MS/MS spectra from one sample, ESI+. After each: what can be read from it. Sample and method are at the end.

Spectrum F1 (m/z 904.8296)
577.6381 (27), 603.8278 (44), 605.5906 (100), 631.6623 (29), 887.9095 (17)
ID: Ion formula probably C57H110NO6+. A better scan would help confirm this. It comes off at 1727 s.

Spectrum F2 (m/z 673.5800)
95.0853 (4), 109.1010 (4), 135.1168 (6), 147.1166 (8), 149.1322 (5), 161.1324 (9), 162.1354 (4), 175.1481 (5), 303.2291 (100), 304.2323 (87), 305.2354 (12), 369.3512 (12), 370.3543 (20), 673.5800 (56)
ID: Fragments with one fitting formula: 161.1324 C12H17+, 149.1322 C11H17+, 147.1166 C11H15+, 135.1168 C10H15+. It comes off at 1728 s.

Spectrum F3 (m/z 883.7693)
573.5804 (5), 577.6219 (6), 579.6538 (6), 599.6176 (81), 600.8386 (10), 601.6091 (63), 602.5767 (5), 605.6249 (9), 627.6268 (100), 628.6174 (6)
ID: The ion is C55H104NaO6+. A better scan would help confirm this. It comes off at 1730 s.

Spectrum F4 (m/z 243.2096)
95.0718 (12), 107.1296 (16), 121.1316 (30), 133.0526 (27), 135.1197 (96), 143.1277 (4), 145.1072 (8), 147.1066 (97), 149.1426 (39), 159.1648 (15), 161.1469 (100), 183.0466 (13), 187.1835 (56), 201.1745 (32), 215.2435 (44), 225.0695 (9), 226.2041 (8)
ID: The ion is C18H27+. A better scan would help confirm this. Some main peaks are unassigned, so the spectrum may be mixed. It comes off at 1728 s.

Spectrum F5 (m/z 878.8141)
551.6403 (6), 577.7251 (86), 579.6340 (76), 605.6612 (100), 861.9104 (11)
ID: The ion is C55H108NO6+. A better scan would help confirm this. It comes off at 1730 s.

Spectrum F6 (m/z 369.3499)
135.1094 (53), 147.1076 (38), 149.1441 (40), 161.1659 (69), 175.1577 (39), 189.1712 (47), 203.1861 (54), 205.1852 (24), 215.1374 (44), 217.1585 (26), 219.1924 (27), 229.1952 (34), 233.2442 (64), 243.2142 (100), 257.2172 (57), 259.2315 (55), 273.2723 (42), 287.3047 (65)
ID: Ion formula probably C27H45+. A better scan would help confirm this. Some main peaks are unassigned, so the spectrum may be mixed. It comes off at 1732 s.

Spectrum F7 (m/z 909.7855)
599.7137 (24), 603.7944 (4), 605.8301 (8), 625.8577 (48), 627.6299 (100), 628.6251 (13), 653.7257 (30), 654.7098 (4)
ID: The ion is C57H106NaO6+. A better scan would help confirm this. It comes off at 1728 s.

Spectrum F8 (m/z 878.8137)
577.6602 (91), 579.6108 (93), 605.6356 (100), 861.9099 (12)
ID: The ion is C55H108NO6+. A better scan would help confirm this. It comes off at 1738 s.

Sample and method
Acquired on: LTQ Velos ETD
Preparation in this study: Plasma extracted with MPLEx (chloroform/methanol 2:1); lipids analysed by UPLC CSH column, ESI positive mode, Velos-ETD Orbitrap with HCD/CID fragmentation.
Run type: pooled QC
Method: LC-MS/MS lipidomics, positive mode
Title: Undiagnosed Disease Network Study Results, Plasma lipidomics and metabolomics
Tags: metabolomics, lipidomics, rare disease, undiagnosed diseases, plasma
